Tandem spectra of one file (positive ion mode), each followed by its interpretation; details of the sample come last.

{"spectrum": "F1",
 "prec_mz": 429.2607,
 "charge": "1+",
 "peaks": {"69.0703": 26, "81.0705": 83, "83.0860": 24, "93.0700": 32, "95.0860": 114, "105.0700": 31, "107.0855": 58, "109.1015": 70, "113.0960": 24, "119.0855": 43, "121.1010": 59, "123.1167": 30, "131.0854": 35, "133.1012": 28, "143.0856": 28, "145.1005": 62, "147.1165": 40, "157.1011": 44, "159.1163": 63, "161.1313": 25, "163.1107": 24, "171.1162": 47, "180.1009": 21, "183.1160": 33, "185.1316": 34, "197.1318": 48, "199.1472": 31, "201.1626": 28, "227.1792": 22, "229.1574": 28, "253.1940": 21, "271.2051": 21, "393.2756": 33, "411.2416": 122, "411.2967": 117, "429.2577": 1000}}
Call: Fragments with one fitting formula: 157.1011 C12H13+, 147.1165 C11H15+, 143.0856 C11H11+, 133.1012 C10H13+, 131.0854 C10H11+, 123.1167 C9H15+, 121.1010 C9H13+, 119.0855 C9H11+, 113.0960 C7H13O+, 109.1015 C8H13+, 107.0855 C8H11+, 105.0700 C8H9+, 95.0860 C7H11+, 93.0700 C7H9+, 83.0860 C6H11+, 81.0705 C6H9+, 69.0703 C5H9+. Eluted at 4.5 min.

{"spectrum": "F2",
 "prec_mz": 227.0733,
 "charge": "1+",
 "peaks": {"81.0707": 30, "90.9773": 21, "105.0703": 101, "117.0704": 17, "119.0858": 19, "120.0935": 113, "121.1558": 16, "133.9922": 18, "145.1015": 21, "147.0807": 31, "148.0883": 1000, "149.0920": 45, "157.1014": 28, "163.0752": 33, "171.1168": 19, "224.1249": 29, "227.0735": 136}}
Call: Formula candidates: C11H15O3S+ 0.83. Fragments with one fitting formula: 105.0703 C8H9+. Eluted at 4.4 min.

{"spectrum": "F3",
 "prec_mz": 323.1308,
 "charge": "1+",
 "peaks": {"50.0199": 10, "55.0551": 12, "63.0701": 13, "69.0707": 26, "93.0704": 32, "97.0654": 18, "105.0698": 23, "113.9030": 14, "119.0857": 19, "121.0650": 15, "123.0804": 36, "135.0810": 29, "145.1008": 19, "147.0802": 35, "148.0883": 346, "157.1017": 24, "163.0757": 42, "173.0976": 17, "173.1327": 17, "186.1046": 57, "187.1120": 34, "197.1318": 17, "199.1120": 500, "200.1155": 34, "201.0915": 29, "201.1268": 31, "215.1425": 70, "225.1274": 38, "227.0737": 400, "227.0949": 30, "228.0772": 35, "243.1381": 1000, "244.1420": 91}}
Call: Formula candidates: C17H23O4S+ 0.39. Eluted at 4.4 min.

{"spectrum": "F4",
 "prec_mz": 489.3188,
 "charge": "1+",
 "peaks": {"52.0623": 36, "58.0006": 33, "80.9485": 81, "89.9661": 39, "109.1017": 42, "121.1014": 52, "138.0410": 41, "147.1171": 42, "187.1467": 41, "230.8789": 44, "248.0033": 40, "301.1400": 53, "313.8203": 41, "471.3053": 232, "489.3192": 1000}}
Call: Tentative composition C27H46NaO6+. Eluted at 4.4 min.

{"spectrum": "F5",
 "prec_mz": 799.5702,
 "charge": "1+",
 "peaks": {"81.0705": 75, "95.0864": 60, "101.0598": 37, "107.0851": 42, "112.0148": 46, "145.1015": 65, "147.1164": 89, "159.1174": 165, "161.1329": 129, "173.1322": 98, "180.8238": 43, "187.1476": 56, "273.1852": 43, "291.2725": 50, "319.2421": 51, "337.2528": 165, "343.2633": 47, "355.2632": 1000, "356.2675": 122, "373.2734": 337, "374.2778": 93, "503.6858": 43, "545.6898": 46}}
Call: Fragments with one fitting formula: 173.1322 C13H17+, 161.1329 C12H17+, 159.1174 C12H15+, 145.1015 C11H13+, 81.0705 C6H9+. Eluted at 4.5 min.

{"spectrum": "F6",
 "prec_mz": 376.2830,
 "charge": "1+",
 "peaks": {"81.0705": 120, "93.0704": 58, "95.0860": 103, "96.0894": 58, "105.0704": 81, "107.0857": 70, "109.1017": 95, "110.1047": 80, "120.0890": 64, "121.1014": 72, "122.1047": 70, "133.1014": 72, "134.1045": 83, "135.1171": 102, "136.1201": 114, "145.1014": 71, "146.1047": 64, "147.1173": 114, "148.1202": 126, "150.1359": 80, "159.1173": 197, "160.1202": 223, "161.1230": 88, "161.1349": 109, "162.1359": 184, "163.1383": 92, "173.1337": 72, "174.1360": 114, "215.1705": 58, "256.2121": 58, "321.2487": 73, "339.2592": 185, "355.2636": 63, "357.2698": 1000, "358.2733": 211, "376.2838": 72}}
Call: Tentative composition C23H38NO3+. Eluted at 4.5 min.

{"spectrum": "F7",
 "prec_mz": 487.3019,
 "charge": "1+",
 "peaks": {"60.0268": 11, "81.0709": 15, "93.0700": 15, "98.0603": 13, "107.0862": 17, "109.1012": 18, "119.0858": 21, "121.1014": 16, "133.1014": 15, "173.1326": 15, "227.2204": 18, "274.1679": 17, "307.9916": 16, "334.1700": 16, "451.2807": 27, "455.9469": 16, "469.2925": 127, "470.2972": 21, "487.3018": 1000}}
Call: Tentative composition C27H44NaO6+. This scan alone may not settle the call. Eluted at 4.5 min.
Fragment ions: 487.3018 = C27H44NaO6+ (precursor) | 469.2925 = C27H42NaO5+ (H2O lost) | 173.1326 = C13H17+ | 133.1014 = C10H13+ | 121.1014 = C9H13+ | 119.0858 = C9H11+ | 109.1012 = C8H13+ | 107.0862 = C8H11+ | 93.0700 = C7H9+ | 81.0709 = C6H9+
Possible structures for C27H44O6 [M+Na]+ (probability): Ecdysone, CC(C(O)CCC(C)(C)O)C1CCC2(O)C3=CC(=O)C4CC(O)C(O)CC4(C)C3CCC12C: 21% | Ponasterone A, CC(C)CCC(O)C(C)(O)C1CCC2(O)C3=CC(=O)C4CC(O)C(O)CC4(C)C3CCC12C: 6% | 2-Deoxy-20-hydroxyecdysone, CC(C)(O)CCC(O)C(C)(O)C1CCC2(O)C3=CC(=O)C4CC(O)CCC4(C)C3CCC12C: 3% | not listed: 70%

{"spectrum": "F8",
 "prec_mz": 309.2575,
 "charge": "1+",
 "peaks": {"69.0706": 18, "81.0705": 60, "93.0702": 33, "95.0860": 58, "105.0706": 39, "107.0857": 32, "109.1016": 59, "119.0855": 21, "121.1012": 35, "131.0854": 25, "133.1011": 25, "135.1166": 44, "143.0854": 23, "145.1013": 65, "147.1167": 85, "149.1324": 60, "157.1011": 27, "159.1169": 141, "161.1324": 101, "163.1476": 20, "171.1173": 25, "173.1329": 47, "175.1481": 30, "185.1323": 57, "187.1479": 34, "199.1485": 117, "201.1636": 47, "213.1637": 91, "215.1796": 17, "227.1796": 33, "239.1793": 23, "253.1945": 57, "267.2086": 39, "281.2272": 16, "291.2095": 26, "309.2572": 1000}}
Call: Tentative composition C23H33+. The call may need more than this one scan. Eluted at 4.5 min.
Fragment ions: 309.2572 = C23H33+ (precursor) | 281.2272 = C21H29+ (C2H4 lost) | 239.1793 = C18H23+ (C5H10 lost) | 227.1796 = C17H23+ (C6H10 lost) | 215.1796 = C16H23+ (C7H10 lost) | 213.1637 = C16H21+ (C7H12 lost) | 201.1636 = C15H21+ (C8H12 lost) | 199.1485 = C15H19+ (C8H14 lost) | 187.1479 = C14H19+ (C9H14 lost) | 185.1323 = C14H17+ (C9H16 lost) | 175.1481 = C13H19+ (C10H14 lost) | 173.1329 = C13H17+ (C10H16 lost) | 171.1173 = C13H15+ (C10H18 lost) | 163.1476 = C12H19+ (C11H14 lost) | 161.1324 = C12H17+ (C11H16 lost) | 159.1169 = C12H15+ (C11H18 lost) | 157.1011 = C12H13+ (C11H20 lost) | 149.1324 = C11H17+ (C12H16 lost) | 147.1167 = C11H15+ (C12H18 lost) | 145.1013 = C11H13+ (C12H20 lost) | 143.0854 = C11H11+ (C12H22 lost) | 135.1166 = C10H15+ (C13H18 lost) | 133.1011 = C10H13+ (C13H20 lost) | 131.0854 = C10H11+ (C13H22 lost) | 121.1012 = C9H13+ (C14H20 lost) | 119.0855 = C9H11+ (C14H22 lost) | 109.1016 = C8H13+ | 107.0857 = C8H11+ | 105.0706 = C8H9+ | 95.0860 = C7H11+ | 93.0702 = C7H9+ | 81.0705 = C6H9+ | 69.0706 = C5H9+

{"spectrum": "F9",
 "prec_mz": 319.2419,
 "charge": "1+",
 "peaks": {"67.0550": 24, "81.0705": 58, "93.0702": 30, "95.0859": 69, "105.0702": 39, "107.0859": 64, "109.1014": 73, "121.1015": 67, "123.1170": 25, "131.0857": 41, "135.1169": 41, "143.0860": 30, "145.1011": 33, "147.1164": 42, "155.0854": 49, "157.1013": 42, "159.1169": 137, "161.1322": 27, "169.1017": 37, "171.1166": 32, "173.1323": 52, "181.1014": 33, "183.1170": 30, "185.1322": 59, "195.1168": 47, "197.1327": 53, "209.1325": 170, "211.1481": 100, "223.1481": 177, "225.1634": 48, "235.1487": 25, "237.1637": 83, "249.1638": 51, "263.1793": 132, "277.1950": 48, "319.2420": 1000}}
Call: Tentative composition C24H31+. Eluted at 4.5 min.
Fragment ions: 319.2420 = C24H31+ (precursor) | 277.1950 = C21H25+ (C3H6 lost) | 263.1793 = C20H23+ (C4H8 lost) | 249.1638 = C19H21+ (C5H10 lost) | 237.1637 = C18H21+ (C6H10 lost) | 235.1487 = C18H19+ (C6H12 lost) | 225.1634 = C17H21+ (C7H10 lost) | 223.1481 = C17H19+ (C7H12 lost) | 211.1481 = C16H19+ (C8H12 lost) | 209.1325 = C16H17+ (C8H14 lost) | 197.1327 = C15H17+ (C9H14 lost) | 195.1168 = C15H15+ (C9H16 lost) | 185.1322 = C14H17+ (C10H14 lost) | 183.1170 = C14H15+ (C10H16 lost) | 181.1014 = C14H13+ (C10H18 lost) | 173.1323 = C13H17+ (C11H14 lost) | 171.1166 = C13H15+ (C11H16 lost) | 169.1017 = C13H13+ (C11H18 lost) | 161.1322 = C12H17+ (C12H14 lost) | 159.1169 = C12H15+ (C12H16 lost) | 157.1013 = C12H13+ (C12H18 lost) | 155.0854 = C12H11+ (C12H20 lost) | 147.1164 = C11H15+ (C13H16 lost) | 145.1011 = C11H13+ (C13H18 lost) | 143.0860 = C11H11+ (C13H20 lost) | 135.1169 = C10H15+ (C14H16 lost) | 131.0857 = C10H11+ (C14H20 lost) | 123.1170 = C9H15+ (C15H16 lost) | 121.1015 = C9H13+ (C15H18 lost) | 109.1014 = C8H13+ | 107.0859 = C8H11+ | 105.0702 = C8H9+ | 95.0859 = C7H11+ | 93.0702 = C7H9+ | 81.0705 = C6H9+ | 67.0550 = C5H7+

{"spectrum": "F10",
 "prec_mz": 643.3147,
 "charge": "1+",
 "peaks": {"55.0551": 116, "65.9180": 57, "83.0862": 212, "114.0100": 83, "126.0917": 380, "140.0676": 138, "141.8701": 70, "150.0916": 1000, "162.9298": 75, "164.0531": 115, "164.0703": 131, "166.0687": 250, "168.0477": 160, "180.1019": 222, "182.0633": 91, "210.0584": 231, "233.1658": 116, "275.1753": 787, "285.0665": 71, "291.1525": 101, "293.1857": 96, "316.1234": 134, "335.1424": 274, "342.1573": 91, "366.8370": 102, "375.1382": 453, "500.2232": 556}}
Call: Ion C33H47N4O7S+, likely [M+H]+ of C33H46N4O7S; structure open. Eluted at 4.5 min.
Fragment ions: 500.2232 = C26H34N3O5S+ (C7H13NO2 lost) | 375.1382 = C19H23N2O4S+ | 335.1424 = C17H23N2O3S+ | 293.1857 = C16H25N2O3+ | 291.1525 = C16H23N2OS+ | 275.1753 = C16H23N2O2+ | 233.1658 = C14H21N2O+ | 210.0584 = C10H12NO2S+ | 182.0633 = C9H12NOS+ | 180.1019 = C10H14NO2+ | 168.0477 = C8H10NOS+ | 166.0687 = C9H12NS+ | 164.0703 = C9H10NO2+ | 164.0531 = C9H10NS+ | 150.0916 = C9H12NO+ | 126.0917 = C7H12NO+ | 83.0862 = C6H11+ | 55.0551 = C4H7+

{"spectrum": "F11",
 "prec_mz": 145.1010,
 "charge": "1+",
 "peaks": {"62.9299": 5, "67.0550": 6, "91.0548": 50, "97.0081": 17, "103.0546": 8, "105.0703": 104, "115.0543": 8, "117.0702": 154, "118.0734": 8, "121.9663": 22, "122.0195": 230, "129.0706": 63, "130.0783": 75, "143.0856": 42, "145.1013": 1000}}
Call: The ion is C11H13+. Eluted at 4.5 min.
Fragment ions: 145.1013 = C11H13+ (precursor) | 130.0783 = C10H10+• | 129.0706 = C10H9+ (CH4 lost) | 117.0702 = C9H9+ (C2H4 lost) | 105.0703 = C8H9+ (C3H4 lost) | 91.0548 = C7H7+ (C4H6 lost)
Possible structures for C11H14O [M+H-H2O]+ (probability): 4-methyl-1,2,3,4-tetrahydronaphthalen-1-ol, CC1CCC(O)c2ccccc21: 4% | 1-methyl-3,4-dihydro-2H-naphthalen-1-ol, CC1(O)CCCc2ccccc21: 4% | 2,2-dimethyl-1,3-dihydroinden-1-ol, CC1(C)Cc2ccccc2C1O: 3% | not listed: 89%

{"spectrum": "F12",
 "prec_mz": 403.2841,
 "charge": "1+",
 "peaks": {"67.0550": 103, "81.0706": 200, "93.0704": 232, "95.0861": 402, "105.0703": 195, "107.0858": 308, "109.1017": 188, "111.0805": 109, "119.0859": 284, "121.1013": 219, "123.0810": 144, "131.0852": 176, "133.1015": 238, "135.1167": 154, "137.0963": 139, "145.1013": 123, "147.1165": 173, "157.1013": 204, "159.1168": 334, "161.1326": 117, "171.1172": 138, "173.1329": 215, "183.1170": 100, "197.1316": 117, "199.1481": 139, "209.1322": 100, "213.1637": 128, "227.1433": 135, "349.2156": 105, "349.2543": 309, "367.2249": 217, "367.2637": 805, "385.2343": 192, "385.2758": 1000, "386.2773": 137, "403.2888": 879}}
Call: Losses from the precursor: 2 H2O to 367.2637, 3 H2O to 349.2543. Fragments with one fitting formula: 173.1329 C13H17+, 171.1172 C13H15+, 161.1326 C12H17+, 159.1168 C12H15+, 157.1013 C12H13+, 147.1165 C11H15+, 145.1013 C11H13+, 137.0963 C9H13O+, 135.1167 C10H15+, 133.1015 C10H13+, 131.0852 C10H11+, 123.0810 C8H11O+, 121.1013 C9H13+, 119.0859 C9H11+, 111.0805 C7H11O+, 109.1017 C8H13+, 107.0858 C8H11+, 105.0703 C8H9+, 95.0861 C7H11+, 93.0704 C7H9+. Eluted at 4.6 min.

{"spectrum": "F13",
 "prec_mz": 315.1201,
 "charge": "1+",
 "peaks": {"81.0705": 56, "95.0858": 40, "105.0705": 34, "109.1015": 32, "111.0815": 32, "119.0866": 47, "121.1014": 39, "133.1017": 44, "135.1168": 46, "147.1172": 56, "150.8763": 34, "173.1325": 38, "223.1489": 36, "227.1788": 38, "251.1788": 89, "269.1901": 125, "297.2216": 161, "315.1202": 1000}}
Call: Tentative composition C16H20NaO5+. This ion alone may not settle the call. Eluted at 4.4 min.

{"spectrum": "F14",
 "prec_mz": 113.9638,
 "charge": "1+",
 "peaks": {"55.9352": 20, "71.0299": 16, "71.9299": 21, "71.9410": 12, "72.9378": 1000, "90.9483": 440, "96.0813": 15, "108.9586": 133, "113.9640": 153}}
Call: Likely iron adduct ion: FeC2H4NO+. Eluted at 4.5 min.

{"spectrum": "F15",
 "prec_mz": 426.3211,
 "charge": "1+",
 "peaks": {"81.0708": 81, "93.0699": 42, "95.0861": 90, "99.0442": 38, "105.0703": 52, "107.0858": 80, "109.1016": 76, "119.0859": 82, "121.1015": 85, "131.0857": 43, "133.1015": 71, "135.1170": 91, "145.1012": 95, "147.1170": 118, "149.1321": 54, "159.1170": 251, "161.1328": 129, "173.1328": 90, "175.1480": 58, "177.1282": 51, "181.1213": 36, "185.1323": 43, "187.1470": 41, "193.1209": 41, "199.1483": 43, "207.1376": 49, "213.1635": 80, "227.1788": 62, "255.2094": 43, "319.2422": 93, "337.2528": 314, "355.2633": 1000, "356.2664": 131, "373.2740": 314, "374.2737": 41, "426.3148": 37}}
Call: Likely Muricholic acid, CC(CCC(=O)O)C1CCC2C3C(O)C(O)C4CC(O)CCC4(C)C3CCC12C (C24H40O5, [M+NH4]+). Likely class: Steroids and steroid derivatives. Eluted at 4.5 min.
Fragment ions: 373.2740 = C24H37O3+ (2 H2O + NH3 lost) | 355.2633 = C24H35O2+ (H9NO3 lost) | 337.2528 = C24H33O+ (H11NO4 lost) | 227.1788 = C17H23+ (C7H21NO5 lost) | 213.1635 = C16H21+ | 207.1376 = C13H19O2+ | 199.1483 = C15H19+ | 185.1323 = C14H17+ | 177.1282 = C12H17O+ | 175.1480 = C13H19+ | 173.1328 = C13H17+ | 161.1328 = C12H17+ | 159.1170 = C12H15+ | 149.1321 = C11H17+ | 147.1170 = C11H15+ | 145.1012 = C11H13+ | 135.1170 = C10H15+ | 133.1015 = C10H13+ | 131.0857 = C10H11+ | 121.1015 = C9H13+ | 119.0859 = C9H11+ | 109.1016 = C8H13+ | 107.0858 = C8H11+ | 105.0703 = C8H9+ | 95.0861 = C7H11+ | 93.0699 = C7H9+ | 81.0708 = C6H9+
Possible structures for C24H40O5 [M+NH4]+ (probability): Muricholic acid, CC(CCC(=O)O)C1CCC2C3C(O)C(O)C4CC(O)CCC4(C)C3CCC12C: 73% | CC(CCC(=O)O)C1CCC2C3C(O)CC4CC(O)CCC4(C)C3C(O)CC12C: 5% | not listed: 22%

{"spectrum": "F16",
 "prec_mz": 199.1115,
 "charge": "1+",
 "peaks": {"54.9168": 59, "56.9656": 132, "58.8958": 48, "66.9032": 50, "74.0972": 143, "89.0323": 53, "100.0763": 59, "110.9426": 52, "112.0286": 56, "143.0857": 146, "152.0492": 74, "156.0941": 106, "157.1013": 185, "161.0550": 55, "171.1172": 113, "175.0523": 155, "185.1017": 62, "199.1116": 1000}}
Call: Tentative composition C14H15O+. This scan alone may not settle the call. Eluted at 4.4 min.

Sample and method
Sample origin: Rattus norvegicus
MS platform: Q Exactive
Study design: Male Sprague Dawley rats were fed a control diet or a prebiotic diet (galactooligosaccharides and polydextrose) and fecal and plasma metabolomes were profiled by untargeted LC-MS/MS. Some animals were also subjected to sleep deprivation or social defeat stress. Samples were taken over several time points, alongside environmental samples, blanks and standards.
Sample metadata: extract: methanol-water methanol-water (1:1); sleep: ad libitum; method: C18 reverse phase, positive mode, Q Exactive; time: time point 4; strain: Sprague Dawley; treatment: prebiotic diet (GOS and polydextrose); material: feces; latitude and longitude as deposited: 42.06 N, 87.67 W
Dataset: ONR Primary - Stool and Plasma
